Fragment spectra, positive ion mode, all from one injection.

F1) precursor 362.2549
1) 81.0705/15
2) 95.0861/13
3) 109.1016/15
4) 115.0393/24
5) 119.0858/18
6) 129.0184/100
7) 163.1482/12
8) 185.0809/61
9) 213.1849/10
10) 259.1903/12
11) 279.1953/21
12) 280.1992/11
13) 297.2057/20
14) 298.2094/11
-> Tentative composition C18H36NO6+. Confidence 0.57. RT 638 s.

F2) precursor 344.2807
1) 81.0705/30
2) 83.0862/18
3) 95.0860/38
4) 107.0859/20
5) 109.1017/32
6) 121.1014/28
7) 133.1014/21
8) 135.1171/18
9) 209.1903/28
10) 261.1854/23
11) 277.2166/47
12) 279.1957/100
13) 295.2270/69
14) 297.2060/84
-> C19H38NO4+; most likely C19H34O4 as [M+NH4]+. No structure assigned. This scan alone may not settle the call. Confidence 0.92. RT 640 s.

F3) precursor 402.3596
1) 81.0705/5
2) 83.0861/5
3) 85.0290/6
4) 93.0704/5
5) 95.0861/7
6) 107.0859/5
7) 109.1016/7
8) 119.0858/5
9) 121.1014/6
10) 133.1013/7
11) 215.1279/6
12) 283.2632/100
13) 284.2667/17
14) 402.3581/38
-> Tentatively 2-hexadecanoyloxyethyl-bis(2-hydroxyethyl)-methylazanium, CCCCCCCCCCCCCCCC(=O)OCC[N+](C)(CCO)CCO or a related isomer (C23H48NO4, [M]+). This scan alone may not settle the call. Confidence 0.62. RT 622 s.
Chance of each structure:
- 0.62 2-hexadecanoyloxyethyl-bis(2-hydroxyethyl)-methylazanium, CCCCCCCCCCCCCCCC(=O)OCC[N+](C)(CCO)CCO as [M]+
- 0.04 2-[2-[2-(methylamino)ethoxy]ethoxy]ethyl hexadecanoate, CCCCCCCCCCCCCCCC(=O)OCCOCCOCCNC as [M+H]+
- 0.34 none of these

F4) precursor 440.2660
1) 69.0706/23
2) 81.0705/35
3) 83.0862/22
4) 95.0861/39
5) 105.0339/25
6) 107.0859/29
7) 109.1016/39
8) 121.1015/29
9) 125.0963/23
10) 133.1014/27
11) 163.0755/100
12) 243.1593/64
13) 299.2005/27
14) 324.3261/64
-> Peaks explained: 243.1593 C13H23O4+, 163.0755 C10H11O2+, 109.1016 C8H13+, 107.0859 C8H11+, 95.0861 C7H11+, 81.0705 C6H9+. Tentative composition C23H38NO7+. Confidence 0.89. RT 639 s.

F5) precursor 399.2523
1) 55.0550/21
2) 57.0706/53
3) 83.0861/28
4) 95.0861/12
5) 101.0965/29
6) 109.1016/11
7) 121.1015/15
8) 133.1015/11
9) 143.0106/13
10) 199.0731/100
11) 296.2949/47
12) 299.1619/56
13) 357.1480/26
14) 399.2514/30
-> Fragments: 299.1619 C12H28O6P+, 199.0731 C6H16O5P+, 101.0965 C6H13O+, 83.0861 C6H11+, 57.0706 C4H9+, 55.0550 C4H7+. Likely Tri(butoxyethyl)phosphate, CCCCOCCOP(=O)(OCCOCCCC)OCCOCCCC (C18H39O7P, [M+H]+). Confidence 0.84. RT 634 s.
Chance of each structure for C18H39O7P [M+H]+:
- 0.84 Tri(butoxyethyl)phosphate, CCCCOCCOP(=O)(OCCOCCCC)OCCOCCCC
- 0.16 none of these

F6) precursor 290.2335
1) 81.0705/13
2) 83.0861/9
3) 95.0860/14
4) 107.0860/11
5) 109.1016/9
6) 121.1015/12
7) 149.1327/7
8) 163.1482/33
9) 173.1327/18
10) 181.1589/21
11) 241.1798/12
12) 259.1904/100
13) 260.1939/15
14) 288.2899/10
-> Tentatively Dimethyl brassylate, COC(=O)CCCCCCCCCCCC(=O)OC or a related isomer (C15H28O4, [M+NH4]+). Confidence 0.50. RT 644 s.
Chance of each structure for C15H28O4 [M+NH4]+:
- 0.27 Dimethyl brassylate, COC(=O)CCCCCCCCCCCC(=O)OC
- 0.73 none of these

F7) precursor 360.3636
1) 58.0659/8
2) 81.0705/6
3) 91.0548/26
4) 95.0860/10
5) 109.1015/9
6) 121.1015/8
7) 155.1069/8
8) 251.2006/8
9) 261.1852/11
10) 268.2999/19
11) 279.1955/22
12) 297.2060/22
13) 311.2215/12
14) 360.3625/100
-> Tentative composition C25H46N+. Confidence 0.85. RT 643 s.
Chance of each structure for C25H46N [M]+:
- 0.30 Cetalkonium, CCCCCCCCCCCCCCCC[N+](C)(C)Cc1ccccc1
- 0.70 none of these

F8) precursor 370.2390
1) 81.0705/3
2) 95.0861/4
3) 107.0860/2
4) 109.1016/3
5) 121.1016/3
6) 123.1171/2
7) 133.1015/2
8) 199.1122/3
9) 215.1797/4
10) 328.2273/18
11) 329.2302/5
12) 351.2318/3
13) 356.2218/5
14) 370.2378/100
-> Main product ions: 356.2218 C22H30NO3+, 328.2273 C21H30NO2+, 215.1797 C16H23+, 95.0861 C7H11+. Tentative composition C23H32NO3+. Confidence 0.70. RT 645 s.

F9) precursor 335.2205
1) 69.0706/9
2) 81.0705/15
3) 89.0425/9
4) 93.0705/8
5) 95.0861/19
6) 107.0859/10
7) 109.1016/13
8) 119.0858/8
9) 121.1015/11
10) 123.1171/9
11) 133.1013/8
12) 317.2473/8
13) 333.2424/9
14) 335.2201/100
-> Tentative composition C18H32NaO4+. Confidence 0.54. RT 637 s.

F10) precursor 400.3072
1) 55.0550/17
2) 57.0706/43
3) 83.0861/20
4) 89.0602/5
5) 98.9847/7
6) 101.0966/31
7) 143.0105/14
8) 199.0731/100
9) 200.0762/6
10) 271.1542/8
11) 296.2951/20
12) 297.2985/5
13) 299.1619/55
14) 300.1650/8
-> Main product ions: 296.2951 C19H38NO+, 101.0966 C6H13O+, 83.0861 C6H11+, 57.0706 C4H9+. Ion formula C22H42NO5+; adduct and structure open. Much of the strong signal is not assigned to this ion. RT 632 s.

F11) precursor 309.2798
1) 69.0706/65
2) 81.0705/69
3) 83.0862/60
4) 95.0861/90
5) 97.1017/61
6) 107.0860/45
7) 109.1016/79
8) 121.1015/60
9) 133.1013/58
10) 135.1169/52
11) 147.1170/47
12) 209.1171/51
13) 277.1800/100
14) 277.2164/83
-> Ion formula C20H37O2+; adduct and structure open. Confidence 1.00. RT 633 s.

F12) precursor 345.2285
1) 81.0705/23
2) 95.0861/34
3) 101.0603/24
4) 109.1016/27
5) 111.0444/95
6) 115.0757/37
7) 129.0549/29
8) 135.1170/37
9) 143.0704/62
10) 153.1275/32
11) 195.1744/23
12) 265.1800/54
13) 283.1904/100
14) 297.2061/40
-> Tentative composition C18H33O6+. Confidence 0.84. RT 624 s.

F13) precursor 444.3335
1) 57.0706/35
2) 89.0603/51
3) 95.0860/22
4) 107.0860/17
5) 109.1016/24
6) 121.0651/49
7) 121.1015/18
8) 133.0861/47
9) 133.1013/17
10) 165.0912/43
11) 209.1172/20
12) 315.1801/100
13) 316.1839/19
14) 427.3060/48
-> [M+NH4]+ of C24H42O6; best candidate, uncertain: CC(C)(C)CC(C)(C)c1ccc(OCCOCCOCCOCCOCCO)cc1. Confidence 0.56. RT 631 s.
Chance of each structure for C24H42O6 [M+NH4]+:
- 0.56 CC(C)(C)CC(C)(C)c1ccc(OCCOCCOCCOCCOCCO)cc1
- 0.44 none of these

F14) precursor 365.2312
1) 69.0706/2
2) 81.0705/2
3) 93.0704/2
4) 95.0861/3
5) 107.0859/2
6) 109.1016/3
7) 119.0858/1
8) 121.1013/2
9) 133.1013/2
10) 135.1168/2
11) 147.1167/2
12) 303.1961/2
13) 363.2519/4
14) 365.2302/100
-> Tentative composition C19H34NaO5+. Another ion of the same compound would help confirm this. Confidence 0.78. RT 626 s.

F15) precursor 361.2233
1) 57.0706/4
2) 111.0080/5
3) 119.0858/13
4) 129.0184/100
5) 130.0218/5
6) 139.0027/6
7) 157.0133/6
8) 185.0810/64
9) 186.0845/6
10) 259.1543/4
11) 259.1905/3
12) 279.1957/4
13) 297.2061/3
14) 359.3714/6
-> Main product ions: 185.0810 C9H13O4+, 129.0184 C5H5O4+, 119.0858 C9H11+. Likely Tributyl citrate, CCCCOC(=O)CC(O)(CC(=O)OCCCC)C(=O)OCCCC (C18H32O7, [M+H]+). Class: Carboxylic acids and derivatives. Confidence 0.78. RT 636 s.
Chance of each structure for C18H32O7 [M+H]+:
- 0.78 Tributyl citrate, CCCCOC(=O)CC(O)(CC(=O)OCCCC)C(=O)OCCCC
- 0.05 tris(2-methylpropyl) 2-hydroxypropane-1,2,3-tricarboxylate, CC(C)COC(=O)CC(O)(CC(=O)OCC(C)C)C(=O)OCC(C)C
- 0.17 none of these

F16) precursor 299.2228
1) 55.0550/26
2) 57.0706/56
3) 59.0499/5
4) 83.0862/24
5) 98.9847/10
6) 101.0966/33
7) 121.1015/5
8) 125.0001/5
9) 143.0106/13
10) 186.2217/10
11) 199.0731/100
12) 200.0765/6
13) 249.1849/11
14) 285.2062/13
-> C17H31O4+; most likely C17H30O4 as [M+H]+. No structure assigned. Confidence 0.85. RT 629 s.

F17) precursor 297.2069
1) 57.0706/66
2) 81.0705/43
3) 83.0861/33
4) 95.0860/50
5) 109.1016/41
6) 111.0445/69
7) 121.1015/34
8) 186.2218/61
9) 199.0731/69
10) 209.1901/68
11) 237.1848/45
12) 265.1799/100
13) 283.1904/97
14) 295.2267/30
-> C17H29O4+; most likely C17H28O4 as [M+H]+. No structure assigned. Confidence 0.81. RT 632 s.

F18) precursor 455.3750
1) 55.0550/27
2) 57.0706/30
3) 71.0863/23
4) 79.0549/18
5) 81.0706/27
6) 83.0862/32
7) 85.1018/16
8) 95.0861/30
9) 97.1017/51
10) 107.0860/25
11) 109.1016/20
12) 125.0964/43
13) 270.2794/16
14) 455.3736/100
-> Assigned ions: 125.0964 C8H13O+, 97.1017 C7H13+, 83.0862 C6H11+. Tentative composition C27H51O5+. Confidence 0.88. RT 622 s.

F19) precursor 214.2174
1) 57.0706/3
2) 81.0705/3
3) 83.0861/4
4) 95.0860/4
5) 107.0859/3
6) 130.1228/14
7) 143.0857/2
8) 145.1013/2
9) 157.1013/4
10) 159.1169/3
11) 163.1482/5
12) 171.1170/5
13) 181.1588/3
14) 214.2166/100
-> Tentative composition C13H28NO+. RT 637 s.

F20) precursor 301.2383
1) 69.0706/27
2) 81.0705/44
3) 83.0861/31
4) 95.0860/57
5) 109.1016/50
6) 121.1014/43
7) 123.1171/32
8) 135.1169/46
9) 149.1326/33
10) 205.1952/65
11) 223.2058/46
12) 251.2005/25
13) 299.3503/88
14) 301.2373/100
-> C17H33O4+; most likely C17H32O4 as [M+H]+. No structure assigned. Confidence 0.91. RT 645 s.

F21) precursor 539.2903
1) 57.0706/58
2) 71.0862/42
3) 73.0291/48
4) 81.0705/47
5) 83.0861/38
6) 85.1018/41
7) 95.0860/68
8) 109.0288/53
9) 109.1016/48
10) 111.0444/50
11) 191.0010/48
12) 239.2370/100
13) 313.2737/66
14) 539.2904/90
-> Tentative composition C25H47O10S+. Confidence 0.51. RT 647 s.

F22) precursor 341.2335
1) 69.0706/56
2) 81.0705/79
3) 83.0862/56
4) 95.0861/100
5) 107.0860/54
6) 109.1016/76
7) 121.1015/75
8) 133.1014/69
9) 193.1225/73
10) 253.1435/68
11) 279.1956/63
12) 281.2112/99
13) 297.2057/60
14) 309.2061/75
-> Tentative composition C19H33O5+. Confidence 0.72. RT 641 s.

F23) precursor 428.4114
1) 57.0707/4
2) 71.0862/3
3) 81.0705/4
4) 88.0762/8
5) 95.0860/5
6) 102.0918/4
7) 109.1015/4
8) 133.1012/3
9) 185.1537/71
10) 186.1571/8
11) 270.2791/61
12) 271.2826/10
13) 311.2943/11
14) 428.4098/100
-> Tentative composition C26H54NO3+. Confidence 0.59. RT 648 s.

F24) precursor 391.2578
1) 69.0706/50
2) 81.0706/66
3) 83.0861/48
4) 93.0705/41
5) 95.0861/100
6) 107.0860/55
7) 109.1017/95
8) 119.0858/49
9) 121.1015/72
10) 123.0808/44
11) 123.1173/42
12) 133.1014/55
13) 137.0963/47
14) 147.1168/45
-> Small ions: 133.1014 C10H13+, 121.1015 C9H13+, 119.0858 C9H11+, 109.1017 C8H13+, 107.0860 C8H11+, 95.0861 C7H11+, 81.0706 C6H9+, 69.0706 C5H9+. RT 644 s.

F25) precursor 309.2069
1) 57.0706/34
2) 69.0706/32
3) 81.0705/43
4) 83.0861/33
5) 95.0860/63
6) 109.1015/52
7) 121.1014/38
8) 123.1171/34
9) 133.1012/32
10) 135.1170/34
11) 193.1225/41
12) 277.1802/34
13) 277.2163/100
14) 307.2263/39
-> C18H29O4+; most likely C18H28O4 as [M+H]+. No structure assigned. Confidence 0.76. RT 646 s.

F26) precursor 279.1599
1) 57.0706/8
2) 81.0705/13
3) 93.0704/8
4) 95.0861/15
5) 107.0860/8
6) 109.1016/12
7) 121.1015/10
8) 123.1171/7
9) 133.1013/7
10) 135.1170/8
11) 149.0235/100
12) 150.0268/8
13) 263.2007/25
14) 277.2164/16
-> C16H23O4+; most likely C16H22O4 as [M+H]+. No structure assigned. Confidence 1.00. RT 638 s.
Chance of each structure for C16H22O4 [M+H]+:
- 0.29 Dibutyl phthalate, CCCCOC(=O)c1ccccc1C(=O)OCCCC
- 0.08 Diisobutyl phthalate, CC(C)COC(=O)c1ccccc1C(=O)OCC(C)C
- 0.05 Di-tert-butyl phthalate, CC(C)(C)OC(=O)c1ccccc1C(=O)OC(C)(C)C
- 0.03 di-sec-butyl phthalate, CCC(C)OC(=O)c1ccccc1C(=O)OC(C)CC
- 0.03 MEHP, CCCCC(CC)COC(=O)c1ccccc1C(=O)O
- 0.52 none of these

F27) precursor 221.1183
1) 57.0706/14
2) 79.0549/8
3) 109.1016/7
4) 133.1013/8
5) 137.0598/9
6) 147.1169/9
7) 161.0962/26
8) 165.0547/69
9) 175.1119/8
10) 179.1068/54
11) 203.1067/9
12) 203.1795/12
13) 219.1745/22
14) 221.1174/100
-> Ion formula C13H17O3+; adduct and structure open. This scan alone may not settle the call. Confidence 0.98. RT 619 s.

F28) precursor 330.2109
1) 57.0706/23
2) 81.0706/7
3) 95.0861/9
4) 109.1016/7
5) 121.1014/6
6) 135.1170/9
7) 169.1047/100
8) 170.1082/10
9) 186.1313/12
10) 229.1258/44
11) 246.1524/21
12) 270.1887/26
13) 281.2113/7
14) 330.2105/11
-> Tentative composition C17H32NO3S+. This scan alone may not settle the call. Confidence 0.77. RT 628 s.

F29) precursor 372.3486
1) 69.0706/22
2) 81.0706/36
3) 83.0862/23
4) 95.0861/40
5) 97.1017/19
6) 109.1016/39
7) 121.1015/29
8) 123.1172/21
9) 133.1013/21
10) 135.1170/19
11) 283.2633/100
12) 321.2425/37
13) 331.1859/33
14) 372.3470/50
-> Tentative composition C22H46NO3+. Confidence 0.67. RT 627 s.

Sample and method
Listed for the study as a whole: Synechococcus, environmental samples
Acquired on: Q Exactive HF-X
Preparation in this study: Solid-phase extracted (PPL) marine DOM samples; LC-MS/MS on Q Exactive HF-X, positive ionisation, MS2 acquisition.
Method: positive mode, MS2, Q Exactive HF-X
Project: DOM Interlab-LCMS 2021 - lab 18
Tags: DOM, Interlab LCMS
